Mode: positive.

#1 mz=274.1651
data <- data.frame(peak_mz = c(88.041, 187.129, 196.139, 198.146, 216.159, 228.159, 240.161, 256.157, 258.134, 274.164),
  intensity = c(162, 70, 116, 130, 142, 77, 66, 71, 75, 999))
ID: Best ion formula, uncertain: C13H24NO5+. A better scan would help confirm this. Eluted at 2.4 min.

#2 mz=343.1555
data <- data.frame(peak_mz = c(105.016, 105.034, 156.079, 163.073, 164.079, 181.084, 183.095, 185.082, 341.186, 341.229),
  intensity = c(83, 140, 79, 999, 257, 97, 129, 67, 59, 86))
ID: Best ion formula, uncertain: C20H23O5+. Some main peaks are unassigned, so the spectrum may be mixed. Eluted at 1.8 min.

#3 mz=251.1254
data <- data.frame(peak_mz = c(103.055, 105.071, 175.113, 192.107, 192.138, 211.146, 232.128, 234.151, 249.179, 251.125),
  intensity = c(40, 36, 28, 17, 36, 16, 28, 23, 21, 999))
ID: Best ion formula, uncertain: C12H20NaO4+. This ion alone may not settle the call. Eluted at 2.4 min.

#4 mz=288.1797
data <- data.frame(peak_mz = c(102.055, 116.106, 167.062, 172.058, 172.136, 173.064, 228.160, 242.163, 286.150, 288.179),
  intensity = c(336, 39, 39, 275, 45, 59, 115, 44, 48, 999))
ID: Best ion formula, uncertain: C14H26NO5+. A better scan would help confirm this. Eluted at 2.5 min.

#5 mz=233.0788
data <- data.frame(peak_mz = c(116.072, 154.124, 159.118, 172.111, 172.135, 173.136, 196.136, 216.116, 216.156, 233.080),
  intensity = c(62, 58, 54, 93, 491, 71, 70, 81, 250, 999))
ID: Best ion formula, uncertain: C11H14NaO4+. This ion alone may not settle the call. Eluted at 2.1 min.

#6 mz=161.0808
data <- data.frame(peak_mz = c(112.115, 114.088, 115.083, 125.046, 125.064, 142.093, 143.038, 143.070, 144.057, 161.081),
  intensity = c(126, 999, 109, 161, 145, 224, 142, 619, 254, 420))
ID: The ion is C7H13O4+. A better scan would help confirm this. Eluted at 2.1 min.

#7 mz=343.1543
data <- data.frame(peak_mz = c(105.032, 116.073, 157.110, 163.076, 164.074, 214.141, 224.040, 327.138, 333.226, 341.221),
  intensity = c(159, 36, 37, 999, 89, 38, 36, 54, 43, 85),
  ion = c("C7H5O+", NA, NA, "C10H11O2+", NA, NA, NA, NA, NA, NA))
ID: [M+H]+ of C20H22O5; best candidate, uncertain: Di(propylene glycol) dibenzoate, CC(COCC(C)OC(=O)c1ccccc1)OC(=O)c1ccccc1. Eluted at 1.8 min.
Chance of each structure for C20H22O5 [M+H]+: Di(propylene glycol) dibenzoate, CC(COCC(C)OC(=O)c1ccccc1)OC(=O)c1ccccc1 (0.63); 2-(2-benzoyloxypropoxy)propyl benzoate, CC(COC(=O)c1ccccc1)OCC(C)OC(=O)c1ccccc1 (0.07); 3-(3-benzoyloxypropoxy)propyl benzoate, O=C(OCCCOCCCOC(=O)c1ccccc1)c1ccccc1 (0.07); other (0.23)

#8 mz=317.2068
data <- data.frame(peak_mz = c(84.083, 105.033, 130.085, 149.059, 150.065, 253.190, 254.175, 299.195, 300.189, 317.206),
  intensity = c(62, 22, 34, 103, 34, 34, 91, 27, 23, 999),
  ion = c(NA, "C7H5O+", "C6H12NO2+", "C9H9O2+", NA, "C14H25N2O2+ loss of CH2O2 + H2O", "C14H24NO3+ loss of CH5NO2", "C15H27N2O4+ loss of H2O", NA, "C15H29N2O5+ precursor"))
ID: Best ion formula, uncertain: C15H29N2O5+. Eluted at 2.4 min.
Chance of each structure for C15H28N2O5 [M+H]+: 9-[[(5S)-5-amino-5-carboxypentyl]amino]-9-oxononanoic acid, NC(CCCCNC(=O)CCCCCCCC(=O)O)C(=O)O (0.29); CCC(CC(CC)C(=O)NCCCCC(N)C(=O)O)C(=O)O (0.07); 9-[[(1S)-5-amino-1-carboxypentyl]amino]-9-oxononanoic acid, NCCCCC(NC(=O)CCCCCCCC(=O)O)C(=O)O (in silico) (0.04); other (0.60)

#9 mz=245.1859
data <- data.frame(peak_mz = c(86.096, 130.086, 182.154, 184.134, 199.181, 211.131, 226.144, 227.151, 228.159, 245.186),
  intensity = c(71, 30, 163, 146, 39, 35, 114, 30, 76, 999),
  ion = c("C5H12N+", "C6H12NO2+", "C11H20NO+ loss of CH5NO2", "C10H18NO2+ loss of C2H7NO", "C11H23N2O+ loss of CH2O2", NA, NA, NA, "C12H22NO3+ loss of NH3", "C12H25N2O3+ precursor"))
ID: Best ion formula, uncertain: C12H25N2O3+. Eluted at 2.2 min.
Chance of each structure for C12H24N2O3 [M+H]+: 5-amino-2-(heptylamino)-5-oxopentanoic acid, CCCCCCCNC(CCC(N)=O)C(=O)O (0.07); 2-(7-aminoheptanoylamino)-3-methylbutanoic acid, CC(C)C(NC(=O)CCCCCCN)C(=O)O (0.04); other (0.89)

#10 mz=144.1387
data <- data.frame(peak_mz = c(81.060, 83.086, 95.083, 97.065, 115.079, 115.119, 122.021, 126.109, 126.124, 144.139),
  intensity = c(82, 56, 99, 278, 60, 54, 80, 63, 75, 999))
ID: The ion is C8H18NO+. May be an in-source fragment. Eluted at 2.2 min.

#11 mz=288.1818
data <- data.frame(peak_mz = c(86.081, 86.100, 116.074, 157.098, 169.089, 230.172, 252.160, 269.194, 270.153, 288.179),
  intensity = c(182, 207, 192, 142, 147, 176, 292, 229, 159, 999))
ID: Best ion formula, uncertain: C14H26NO5+. A better scan would help confirm this. Eluted at 2.2 min.

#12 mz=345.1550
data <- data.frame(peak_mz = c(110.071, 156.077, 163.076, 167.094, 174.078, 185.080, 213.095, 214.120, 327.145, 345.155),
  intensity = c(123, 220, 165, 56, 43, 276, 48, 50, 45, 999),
  ion = c("C5H8N3+", "C6H10N3O2+", "C10H11O2+", NA, NA, "C9H13O4+", NA, "C9H16N3O3+", "C17H19N4O3+ loss of H2O", "C17H21N4O4+ precursor"))
ID: C17H21N4O4+; most likely C17H20N4O4 as [M+H]+. No structure assigned. Likely class: Carboxylic acids and derivatives. A better scan would help confirm this. Eluted at 2.2 min.
Chance of each structure for C17H20N4O4 [M+H]+: O=C(CC(=O)NC(Cc1cnc[nH]1)C(=O)O)NCCc1ccccc1 (in silico) (0.20); other (0.80)

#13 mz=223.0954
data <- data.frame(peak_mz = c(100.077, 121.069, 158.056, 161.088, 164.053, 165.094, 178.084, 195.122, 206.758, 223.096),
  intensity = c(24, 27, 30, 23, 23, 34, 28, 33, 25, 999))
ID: Best ion formula, uncertain: C10H16NaO4+. A better scan would help confirm this. Eluted at 1.9 min.

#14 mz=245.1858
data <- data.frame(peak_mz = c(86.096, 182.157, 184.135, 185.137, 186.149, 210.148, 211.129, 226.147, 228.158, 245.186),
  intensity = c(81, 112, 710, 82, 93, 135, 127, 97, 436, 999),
  ion = c("C5H12N+", NA, "C10H18NO2+ loss of C2H7NO", NA, "C10H20NO2+ loss of C2H5NO", "C12H20NO2+ loss of H2O + NH3", NA, NA, "C12H22NO3+ loss of NH3", "C12H25N2O3+ precursor"))
ID: C12H25N2O3+; most likely C12H24N2O3 as [M+H]+. No structure assigned. Eluted at 2.3 min.

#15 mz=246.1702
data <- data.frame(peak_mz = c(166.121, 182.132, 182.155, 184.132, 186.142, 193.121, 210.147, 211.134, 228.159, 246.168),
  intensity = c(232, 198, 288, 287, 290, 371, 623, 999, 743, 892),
  ion = c(NA, NA, "C11H20NO+ loss of CH2O2 + H2O", "C10H18NO2+ loss of C2H6O2", NA, "C12H17O2+ loss of 2 H2O + NH3", "C12H20NO2+ loss of 2 H2O", "C12H19O3+ loss of H2O + NH3", "C12H22NO3+ loss of H2O", "C12H24NO4+ precursor"))
ID: Best ion formula, uncertain: C12H24NO4+. Eluted at 2.1 min.

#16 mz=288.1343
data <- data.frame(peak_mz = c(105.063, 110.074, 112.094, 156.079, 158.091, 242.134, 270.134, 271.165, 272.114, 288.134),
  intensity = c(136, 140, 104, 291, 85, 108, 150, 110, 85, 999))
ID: The ion is C15H18N3O3+. A better scan would help confirm this. Eluted at 2.1 min.

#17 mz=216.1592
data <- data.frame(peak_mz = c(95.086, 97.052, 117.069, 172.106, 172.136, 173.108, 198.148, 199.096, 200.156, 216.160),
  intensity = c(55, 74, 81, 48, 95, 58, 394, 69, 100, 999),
  ion = c("C7H11+", NA, "C9H9+ loss of C2H13NO3", NA, NA, NA, "C11H20NO2+ loss of H2O", NA, NA, "C11H22NO3+ precursor"))
ID: Best ion formula, uncertain: C11H22NO3+. Eluted at 2.2 min.

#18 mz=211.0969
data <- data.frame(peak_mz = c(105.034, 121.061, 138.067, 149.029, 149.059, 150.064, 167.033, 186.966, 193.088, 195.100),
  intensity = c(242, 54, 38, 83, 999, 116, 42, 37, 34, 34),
  ion = c("C7H5O+ benzoyl", NA, NA, NA, "C9H9O2+ (*CCOC(=O)c1ccccc1)", NA, "C8H7O4+ loss of C3H8", NA, NA, NA))
ID: Likely 2-(2-Hydroxyethoxy)ethyl benzoate, O=C(OCCOCCO)c1ccccc1 (C11H14O4, [M+H]+). Likely class: Benzene and substituted derivatives. A better scan would help confirm this. Eluted at 1.9 min.
Chance of each structure for C11H14O4 [M+H]+: 2-(2-Hydroxyethoxy)ethyl benzoate, O=C(OCCOCCO)c1ccccc1 (0.76); other (0.24)

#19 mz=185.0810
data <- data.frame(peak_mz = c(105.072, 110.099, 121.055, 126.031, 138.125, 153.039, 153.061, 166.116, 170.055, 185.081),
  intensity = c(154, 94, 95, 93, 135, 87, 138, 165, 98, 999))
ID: Best ion formula, uncertain: C9H13O4+. A better scan would help confirm this. Eluted at 2.2 min.

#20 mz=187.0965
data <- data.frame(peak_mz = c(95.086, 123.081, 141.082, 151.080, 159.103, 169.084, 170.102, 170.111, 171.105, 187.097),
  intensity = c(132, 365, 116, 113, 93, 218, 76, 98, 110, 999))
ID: The ion is C9H15O4+. A better scan would help confirm this. Eluted at 2.4 min.

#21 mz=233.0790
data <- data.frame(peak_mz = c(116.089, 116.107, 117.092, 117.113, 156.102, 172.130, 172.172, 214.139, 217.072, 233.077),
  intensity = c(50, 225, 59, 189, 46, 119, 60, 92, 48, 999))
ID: Best ion formula, uncertain: C11H14NaO4+. A better scan would help confirm this. Eluted at 2.4 min.

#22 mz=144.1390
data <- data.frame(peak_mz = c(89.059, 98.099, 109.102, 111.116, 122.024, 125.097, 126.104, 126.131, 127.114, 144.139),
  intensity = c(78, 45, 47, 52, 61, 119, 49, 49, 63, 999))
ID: Best ion formula, uncertain: C8H18NO+. Eluted at 1.8 min.

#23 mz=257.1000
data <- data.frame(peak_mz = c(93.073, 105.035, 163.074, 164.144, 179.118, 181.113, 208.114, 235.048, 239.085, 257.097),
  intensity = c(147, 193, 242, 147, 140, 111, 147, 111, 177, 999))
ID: Formula: undetermined. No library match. Eluted at 1.9 min.

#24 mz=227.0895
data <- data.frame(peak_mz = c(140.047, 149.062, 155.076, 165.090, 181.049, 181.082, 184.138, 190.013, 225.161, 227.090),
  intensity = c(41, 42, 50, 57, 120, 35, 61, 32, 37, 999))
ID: The ion is C11H15O5+. A better scan would help confirm this. Eluted at 2.4 min.

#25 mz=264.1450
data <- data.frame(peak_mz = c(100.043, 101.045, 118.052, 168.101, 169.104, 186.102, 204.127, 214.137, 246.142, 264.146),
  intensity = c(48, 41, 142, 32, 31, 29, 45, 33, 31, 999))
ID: Formula: undetermined. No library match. Eluted at 1.9 min.

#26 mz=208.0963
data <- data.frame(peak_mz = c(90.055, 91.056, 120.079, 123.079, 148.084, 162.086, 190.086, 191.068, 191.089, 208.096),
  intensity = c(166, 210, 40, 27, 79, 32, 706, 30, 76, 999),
  ion = c("C3H8NO2+", "C7H7+ benzyl/tropylium", "C8H10N+ loss of C3H4O3", NA, NA, NA, "C11H12NO2+ loss of H2O", NA, NA, "C11H14NO3+ precursor"))
ID: Likely phenylacetyl-beta-alanine, O=C(O)CCNC(=O)Cc1ccccc1 (C11H13NO3, [M+H]+). Likely class: Carboxylic acids and derivatives. Eluted at 2.5 min.
Chance of each structure for C11H13NO3 [M+H]+: phenylacetyl-beta-alanine, O=C(O)CCNC(=O)Cc1ccccc1 (0.74); other (0.26)

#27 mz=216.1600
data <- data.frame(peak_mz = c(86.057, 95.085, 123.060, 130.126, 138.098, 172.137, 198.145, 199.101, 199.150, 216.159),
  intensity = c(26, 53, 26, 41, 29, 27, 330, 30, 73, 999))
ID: The ion is C11H22NO3+. A better scan would help confirm this. Eluted at 2.2 min.

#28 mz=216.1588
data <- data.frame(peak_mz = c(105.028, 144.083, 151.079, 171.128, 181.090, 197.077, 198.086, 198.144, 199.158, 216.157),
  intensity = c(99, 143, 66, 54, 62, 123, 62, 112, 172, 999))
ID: Formula: undetermined. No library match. Eluted at 1.8 min.

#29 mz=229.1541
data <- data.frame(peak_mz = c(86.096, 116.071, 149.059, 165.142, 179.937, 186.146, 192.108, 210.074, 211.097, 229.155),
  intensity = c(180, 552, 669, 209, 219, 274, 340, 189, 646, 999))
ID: Best ion formula, uncertain: C11H21N2O3+. A better scan would help confirm this. Some main peaks are unassigned, so the spectrum may be mixed. Eluted at 1.8 min.

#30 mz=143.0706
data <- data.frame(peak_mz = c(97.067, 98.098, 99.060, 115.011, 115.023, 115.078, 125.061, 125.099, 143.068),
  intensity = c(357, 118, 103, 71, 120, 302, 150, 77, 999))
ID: Neutral losses: H2O to 125.061. Low-mass fragments fit 125.061 C7H9O2+. Formula: undetermined. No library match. Eluted at 2.1 min.

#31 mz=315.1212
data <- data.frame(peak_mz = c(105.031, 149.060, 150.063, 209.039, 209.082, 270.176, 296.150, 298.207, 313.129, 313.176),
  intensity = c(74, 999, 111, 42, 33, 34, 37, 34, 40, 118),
  ion = c(NA, "C9H9O2+ (*CCOC(=O)c1ccccc1)", NA, NA, NA, NA, NA, NA, NA, NA))
ID: Likely Diethylene glycol dibenzoate, O=C(OCCOCCOC(=O)c1ccccc1)c1ccccc1 (C18H18O5, [M+H]+). A better scan would help confirm this. Eluted at 2.3 min.
Chance of each structure for C18H18O5 [M+H]+: Diethylene glycol dibenzoate, O=C(OCCOCCOC(=O)c1ccccc1)c1ccccc1 (0.87); other (0.13)

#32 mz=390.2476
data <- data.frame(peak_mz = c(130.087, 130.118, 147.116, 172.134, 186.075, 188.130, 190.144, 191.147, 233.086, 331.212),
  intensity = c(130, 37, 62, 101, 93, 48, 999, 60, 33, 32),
  ion = c("C6H12NO2+", NA, "C11H15+", "C9H18NO2+", "C8H12NO4+", "C9H18NO3+", "C9H20NO3+", NA, NA, NA))
ID: Best ion formula, uncertain: C19H36NO7+. Eluted at 2.0 min.

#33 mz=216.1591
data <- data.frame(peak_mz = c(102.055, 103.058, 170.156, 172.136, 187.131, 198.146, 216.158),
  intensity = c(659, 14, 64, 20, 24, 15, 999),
  ion = c("C4H8NO2+", NA, "C10H20NO+ loss of CH2O2", NA, NA, NA, "C11H22NO3+ precursor"))
ID: C11H22NO3+; most likely C11H21NO3 as [M+H]+. No structure assigned. Eluted at 2.4 min.

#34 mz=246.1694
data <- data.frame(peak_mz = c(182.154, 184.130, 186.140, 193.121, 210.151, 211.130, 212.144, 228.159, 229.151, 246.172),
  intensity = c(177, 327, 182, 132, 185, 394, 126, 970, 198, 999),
  ion = c("C11H20NO+ loss of CH2O2 + H2O", NA, NA, "C12H17O2+ loss of 2 H2O + NH3", "C12H20NO2+ loss of 2 H2O", NA, NA, "C12H22NO3+ loss of H2O", NA, "C12H24NO4+ precursor"))
ID: Best ion formula, uncertain: C12H24NO4+. Eluted at 2.3 min.

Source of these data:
Species: Homo sapiens
Mass spectrometer: maXis
Extract: 80% methanol
Treatment: decomposition of donor body outdoors
Material: skin swab
Clinical group: deceased
Method: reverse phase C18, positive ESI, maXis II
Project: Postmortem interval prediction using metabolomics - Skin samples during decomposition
